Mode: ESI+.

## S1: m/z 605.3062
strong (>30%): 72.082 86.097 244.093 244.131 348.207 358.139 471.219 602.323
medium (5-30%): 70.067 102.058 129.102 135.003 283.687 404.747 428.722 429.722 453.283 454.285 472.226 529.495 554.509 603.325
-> By mass alone: 86.097 C5H12N+, 72.082 C4H10N+. Commonly read as 86.097 (leucine or isoleucine immonium), though other structures fit. Retention time: 4.2 min.

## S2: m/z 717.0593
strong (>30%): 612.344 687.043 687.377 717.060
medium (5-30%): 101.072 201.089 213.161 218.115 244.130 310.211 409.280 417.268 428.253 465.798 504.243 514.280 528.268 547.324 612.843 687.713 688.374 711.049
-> By mass alone: 101.072 C4H9N2O+. Retention time: 4.2 min.

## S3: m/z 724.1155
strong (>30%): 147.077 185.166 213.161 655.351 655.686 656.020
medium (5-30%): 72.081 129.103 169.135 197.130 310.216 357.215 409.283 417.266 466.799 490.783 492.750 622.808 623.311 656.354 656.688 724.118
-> By mass alone: 169.135 C9H17N2O+, 72.081 C4H10N+. Retention time: 4.2 min.

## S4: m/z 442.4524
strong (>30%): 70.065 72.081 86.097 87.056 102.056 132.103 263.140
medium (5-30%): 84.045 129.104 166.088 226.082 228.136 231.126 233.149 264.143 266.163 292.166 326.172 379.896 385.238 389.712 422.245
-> By mass alone: 166.088 C9H12NO2+, 132.103 C6H14NO2+, 129.104 C6H13N2O+, 102.056 C4H8NO2+, 87.056 C3H7N2O+, 86.097 C5H12N+, 84.045 C4H6NO+, 72.081 C4H10N+, 70.065 C4H8N+. Commonly read as 86.097 (leucine or isoleucine immonium), 84.045 (glutamate or glutamine fragment), 70.065 (proline immonium), though other structures fit. Retention time: 4.2 min.

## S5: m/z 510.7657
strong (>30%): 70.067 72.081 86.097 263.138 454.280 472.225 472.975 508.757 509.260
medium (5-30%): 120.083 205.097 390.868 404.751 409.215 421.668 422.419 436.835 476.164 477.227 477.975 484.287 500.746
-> By mass alone: 86.097 C5H12N+, 72.081 C4H10N+. Commonly read as 86.097 (leucine or isoleucine immonium), though other structures fit. Retention time: 4.2 min.

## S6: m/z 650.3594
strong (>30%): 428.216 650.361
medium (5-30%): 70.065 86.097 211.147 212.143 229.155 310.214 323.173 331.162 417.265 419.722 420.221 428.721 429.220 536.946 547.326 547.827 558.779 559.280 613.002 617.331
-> By mass alone: 86.097 C5H12N+, 70.065 C4H8N+. Commonly read as 70.065 (proline immonium), though other structures fit. Retention time: 4.3 min.

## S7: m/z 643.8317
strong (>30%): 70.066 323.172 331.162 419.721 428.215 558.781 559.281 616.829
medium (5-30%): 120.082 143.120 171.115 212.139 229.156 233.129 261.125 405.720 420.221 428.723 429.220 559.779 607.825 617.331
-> By mass alone: 143.120 C7H15N2O+, 120.082 C8H10N+, 70.066 C4H8N+. Commonly read as 120.082 (phenylalanine immonium), 70.066 (proline immonium), though other structures fit. Retention time: 4.3 min.

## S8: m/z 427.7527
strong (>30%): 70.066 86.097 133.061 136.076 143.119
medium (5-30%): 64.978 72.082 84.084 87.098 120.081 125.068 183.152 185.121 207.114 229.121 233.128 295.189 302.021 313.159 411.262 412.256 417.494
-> By mass alone: 120.081 C8H10N+, 86.097 C5H12N+, 72.082 C4H10N+, 70.066 C4H8N+. Commonly read as 86.097 (leucine or isoleucine immonium), 70.066 (proline immonium), though other structures fit. Retention time: 4.3 min.

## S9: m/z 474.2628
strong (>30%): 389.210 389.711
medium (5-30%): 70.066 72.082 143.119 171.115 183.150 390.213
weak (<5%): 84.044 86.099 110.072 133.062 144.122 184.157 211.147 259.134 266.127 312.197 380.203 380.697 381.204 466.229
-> By mass alone: 143.119 C7H15N2O+, 72.082 C4H10N+, 70.066 C4H8N+. Commonly read as 70.066 (proline immonium), though other structures fit. Retention time: 4.3 min.

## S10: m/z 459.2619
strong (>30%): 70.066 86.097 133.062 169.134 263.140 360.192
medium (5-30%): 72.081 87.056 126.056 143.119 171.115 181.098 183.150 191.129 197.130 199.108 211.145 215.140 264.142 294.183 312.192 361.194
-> Ion C24H35N4O5+, likely [M+H]+ of C24H34N4O5; structure open. Retention time: 4.3 min.
Fragment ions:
- 70.066 C4H8N+
- 72.081 C4H10N+
- 86.097 C5H12N+
- 87.056 C3H7N2O+
- 126.056 C6H8NO2+
- 133.062 C4H9N2O3+
- 143.119 C7H15N2O+
- 169.134 C9H17N2O+
- 181.098 C9H13N2O2+
- 183.150 C10H19N2O+
- 197.130 C10H17N2O2+
- 199.108 C9H15N2O3+
- 211.145 C11H19N2O2+
- 215.140 C10H19N2O3+
- 263.140 C14H19N2O3+ (C10H16N2O2 lost)
- 294.183 C15H24N3O3+ (C9H11NO2 lost)
- 312.192 C15H26N3O4+ (C9H9NO lost)
- 360.192 C19H26N3O4+ (C5H9NO lost)

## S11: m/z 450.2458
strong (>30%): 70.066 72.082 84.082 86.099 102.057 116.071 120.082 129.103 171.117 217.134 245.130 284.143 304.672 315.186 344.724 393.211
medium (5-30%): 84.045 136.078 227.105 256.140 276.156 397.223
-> By mass alone: 129.103 C6H13N2O+, 120.082 C8H10N+, 116.071 C5H10NO2+, 102.057 C4H8NO2+, 84.045 C4H6NO+, 72.082 C4H10N+, 70.066 C4H8N+. Commonly read as 120.082 (phenylalanine immonium), 84.045 (glutamate or glutamine fragment), 70.066 (proline immonium), though other structures fit. Retention time: 4.3 min.

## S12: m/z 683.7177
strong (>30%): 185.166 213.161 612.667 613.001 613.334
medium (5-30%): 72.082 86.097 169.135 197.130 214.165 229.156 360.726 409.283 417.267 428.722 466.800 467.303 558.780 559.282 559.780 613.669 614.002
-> By mass alone: 86.097 C5H12N+, 72.082 C4H10N+. Retention time: 4.3 min.

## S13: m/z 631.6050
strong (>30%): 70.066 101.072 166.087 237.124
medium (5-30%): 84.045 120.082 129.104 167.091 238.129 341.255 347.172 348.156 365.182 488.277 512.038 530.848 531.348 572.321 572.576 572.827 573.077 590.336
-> By mass alone: 129.104 C6H13N2O+, 120.082 C8H10N+, 101.072 C4H9N2O+, 84.045 C4H6NO+, 70.066 C4H8N+. Commonly read as 120.082 (phenylalanine immonium), 70.066 (proline immonium), though other structures fit. Retention time: 4.3 min.

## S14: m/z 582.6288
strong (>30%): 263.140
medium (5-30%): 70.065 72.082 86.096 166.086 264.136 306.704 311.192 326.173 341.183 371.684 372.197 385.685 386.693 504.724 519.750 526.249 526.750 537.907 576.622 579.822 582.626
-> By mass alone: 86.096 C5H12N+, 72.082 C4H10N+, 70.065 C4H8N+. Commonly read as 86.096 (leucine or isoleucine immonium), 70.065 (proline immonium), though other structures fit. Retention time: 4.4 min.

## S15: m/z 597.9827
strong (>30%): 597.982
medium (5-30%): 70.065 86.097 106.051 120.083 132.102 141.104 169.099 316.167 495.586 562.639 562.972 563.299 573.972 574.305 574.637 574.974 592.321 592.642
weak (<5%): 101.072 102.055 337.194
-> By mass alone: 141.104 C7H13N2O+, 102.055 C4H8NO2+, 101.072 C4H9N2O+, 86.097 C5H12N+, 70.065 C4H8N+. Commonly read as 86.097 (leucine or isoleucine immonium), 70.065 (proline immonium), though other structures fit. Retention time: 4.4 min.

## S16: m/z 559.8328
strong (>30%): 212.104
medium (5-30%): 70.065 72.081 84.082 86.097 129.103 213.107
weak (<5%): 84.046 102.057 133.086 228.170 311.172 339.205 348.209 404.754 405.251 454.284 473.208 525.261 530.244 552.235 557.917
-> By mass alone: 129.103 C6H13N2O+, 86.097 C5H12N+, 84.082 C5H10N+, 72.081 C4H10N+, 70.065 C4H8N+. Retention time: 4.4 min.

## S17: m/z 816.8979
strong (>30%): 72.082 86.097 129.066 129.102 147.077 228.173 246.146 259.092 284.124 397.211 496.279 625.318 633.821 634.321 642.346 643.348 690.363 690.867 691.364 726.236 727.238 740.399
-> By mass alone: 86.097 C5H12N+, 72.082 C4H10N+. Commonly read as 86.097 (leucine or isoleucine immonium), though other structures fit. Retention time: 4.4 min.

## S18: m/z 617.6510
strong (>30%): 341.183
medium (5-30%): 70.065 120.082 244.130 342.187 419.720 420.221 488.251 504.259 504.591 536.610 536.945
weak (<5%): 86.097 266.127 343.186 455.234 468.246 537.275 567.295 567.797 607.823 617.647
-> By mass alone: 120.082 C8H10N+, 70.065 C4H8N+. Retention time: 4.4 min.

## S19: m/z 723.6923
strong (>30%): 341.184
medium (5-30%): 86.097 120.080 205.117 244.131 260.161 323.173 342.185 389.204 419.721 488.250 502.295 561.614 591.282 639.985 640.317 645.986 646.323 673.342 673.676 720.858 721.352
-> By mass alone: 86.097 C5H12N+. Retention time: 4.4 min.

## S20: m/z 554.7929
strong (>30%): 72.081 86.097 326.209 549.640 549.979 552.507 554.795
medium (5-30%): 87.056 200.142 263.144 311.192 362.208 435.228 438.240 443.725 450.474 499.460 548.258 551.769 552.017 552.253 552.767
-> By mass alone: 87.056 C3H7N2O+, 86.097 C5H12N+, 72.081 C4H10N+. Commonly read as 86.097 (leucine or isoleucine immonium), though other structures fit. Retention time: 4.4 min.

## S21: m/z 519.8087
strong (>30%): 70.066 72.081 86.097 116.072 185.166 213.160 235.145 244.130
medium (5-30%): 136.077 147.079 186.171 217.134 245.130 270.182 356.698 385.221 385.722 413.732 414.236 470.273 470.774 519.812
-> By mass alone: 136.077 C8H10NO+, 116.072 C5H10NO2+, 86.097 C5H12N+, 72.081 C4H10N+, 70.066 C4H8N+. Commonly read as 86.097 (leucine or isoleucine immonium), 70.066 (proline immonium), though other structures fit. Retention time: 4.5 min.

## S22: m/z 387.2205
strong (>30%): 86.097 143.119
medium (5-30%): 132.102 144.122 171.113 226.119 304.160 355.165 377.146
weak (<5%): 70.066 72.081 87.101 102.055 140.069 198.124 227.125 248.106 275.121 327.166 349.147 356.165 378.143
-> By mass alone: 143.119 C7H15N2O+, 86.097 C5H12N+. Commonly read as 86.097 (leucine or isoleucine immonium), though other structures fit. Retention time: 4.5 min.

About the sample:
Organism: Fusarium domesticum
Mass spectrometer: impact
Medium: cheese curd agar
Strain: 554A
Treatment: monoculture (no partner)
Project: Fungi IKproject pooledbiologicalreplicates MS2
Tags: fungi
MassIVE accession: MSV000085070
